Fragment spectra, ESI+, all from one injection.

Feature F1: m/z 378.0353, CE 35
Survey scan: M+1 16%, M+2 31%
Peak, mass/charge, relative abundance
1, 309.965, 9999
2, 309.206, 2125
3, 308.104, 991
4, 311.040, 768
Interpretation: Reads as inorganic or metal-containing ion. Confidence 0.80. RT = 2836 s

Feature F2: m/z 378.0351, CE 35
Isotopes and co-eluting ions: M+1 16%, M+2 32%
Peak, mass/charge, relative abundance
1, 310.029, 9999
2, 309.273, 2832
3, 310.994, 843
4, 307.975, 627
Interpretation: Reads as inorganic or metal-containing ion. A better scan would help confirm this. Confidence 0.78. RT = 2838 s

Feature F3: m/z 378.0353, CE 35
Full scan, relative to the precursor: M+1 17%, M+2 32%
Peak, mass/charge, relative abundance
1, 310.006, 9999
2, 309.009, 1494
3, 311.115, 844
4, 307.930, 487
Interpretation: Reads as inorganic or metal-containing ion. A better scan would help confirm this. Confidence 0.78. RT = 2840 s

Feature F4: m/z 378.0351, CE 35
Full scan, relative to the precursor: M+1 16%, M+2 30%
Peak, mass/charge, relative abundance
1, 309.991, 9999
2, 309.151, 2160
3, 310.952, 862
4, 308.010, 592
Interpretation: Reads as inorganic or metal-containing ion. A better scan would help confirm this. Confidence 0.78. RT = 2842 s

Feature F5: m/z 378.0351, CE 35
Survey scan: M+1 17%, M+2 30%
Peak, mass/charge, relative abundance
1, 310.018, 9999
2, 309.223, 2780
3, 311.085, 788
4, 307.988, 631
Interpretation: Reads as inorganic or metal-containing ion. A better scan would help confirm this. Confidence 0.78. RT = 2843 s

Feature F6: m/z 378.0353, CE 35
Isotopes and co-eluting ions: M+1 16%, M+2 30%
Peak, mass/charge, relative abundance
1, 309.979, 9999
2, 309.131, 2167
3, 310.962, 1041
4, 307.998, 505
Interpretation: Reads as inorganic or metal-containing ion. Confidence 0.80. RT = 2845 s

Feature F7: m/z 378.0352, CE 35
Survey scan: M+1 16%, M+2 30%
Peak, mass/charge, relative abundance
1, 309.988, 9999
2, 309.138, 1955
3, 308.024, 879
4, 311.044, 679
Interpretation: Reads as inorganic or metal-containing ion. A better scan would help confirm this. Confidence 0.78. RT = 2849 s

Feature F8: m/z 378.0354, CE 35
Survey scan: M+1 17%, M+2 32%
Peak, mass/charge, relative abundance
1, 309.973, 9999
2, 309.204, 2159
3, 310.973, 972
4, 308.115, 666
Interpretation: Reads as inorganic or metal-containing ion. Confidence 0.65. RT = 2850 s

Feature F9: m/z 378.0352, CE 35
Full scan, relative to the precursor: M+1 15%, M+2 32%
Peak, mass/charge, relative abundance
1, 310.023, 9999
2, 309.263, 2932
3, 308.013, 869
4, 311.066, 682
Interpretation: Reads as inorganic or metal-containing ion. A better scan would help confirm this. Confidence 0.78. RT = 2852 s

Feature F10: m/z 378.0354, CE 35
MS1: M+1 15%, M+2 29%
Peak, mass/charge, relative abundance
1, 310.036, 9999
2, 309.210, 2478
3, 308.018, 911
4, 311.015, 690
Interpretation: Reads as inorganic or metal-containing ion. A better scan would help confirm this. Confidence 0.78. RT = 2854 s

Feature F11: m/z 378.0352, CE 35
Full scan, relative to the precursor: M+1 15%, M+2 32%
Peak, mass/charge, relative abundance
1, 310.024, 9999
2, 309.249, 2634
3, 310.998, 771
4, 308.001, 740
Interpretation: Reads as inorganic or metal-containing ion. A better scan would help confirm this. Confidence 0.78. RT = 2856 s

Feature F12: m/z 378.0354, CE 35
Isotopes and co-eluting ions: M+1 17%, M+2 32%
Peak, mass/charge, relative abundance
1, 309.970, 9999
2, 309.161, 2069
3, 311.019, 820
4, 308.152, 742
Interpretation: Reads as inorganic or metal-containing ion. A better scan would help confirm this. Confidence 0.78. RT = 2858 s

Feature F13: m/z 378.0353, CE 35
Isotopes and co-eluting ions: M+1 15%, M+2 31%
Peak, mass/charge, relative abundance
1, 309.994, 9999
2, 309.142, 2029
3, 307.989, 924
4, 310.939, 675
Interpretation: Reads as inorganic or metal-containing ion. A better scan would help confirm this. Confidence 0.78. RT = 2862 s

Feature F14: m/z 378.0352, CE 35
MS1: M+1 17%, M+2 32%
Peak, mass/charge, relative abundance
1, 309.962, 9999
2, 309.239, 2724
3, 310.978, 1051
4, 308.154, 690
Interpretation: Reads as inorganic or metal-containing ion. Confidence 0.65. RT = 2864 s

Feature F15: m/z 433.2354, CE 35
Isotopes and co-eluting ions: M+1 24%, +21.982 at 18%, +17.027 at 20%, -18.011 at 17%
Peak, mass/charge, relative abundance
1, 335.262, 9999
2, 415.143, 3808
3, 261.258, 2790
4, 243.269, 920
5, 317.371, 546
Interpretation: Tentative composition C21H38O7P+. A better scan would help confirm this. Some main peaks are unassigned, so the spectrum may be mixed. RT = 2868 s

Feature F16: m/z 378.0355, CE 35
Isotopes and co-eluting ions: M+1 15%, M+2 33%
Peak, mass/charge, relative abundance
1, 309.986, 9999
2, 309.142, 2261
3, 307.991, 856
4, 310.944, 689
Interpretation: Reads as inorganic or metal-containing ion. A better scan would help confirm this. Confidence 0.78. RT = 2869 s

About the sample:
Listed for the study as a whole: Jatropha curcas, blank sample
Instrument: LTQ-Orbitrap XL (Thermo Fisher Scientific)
Run details: dev stage: stage 3; tissue: fruit; organism: Jatropha curcas
Data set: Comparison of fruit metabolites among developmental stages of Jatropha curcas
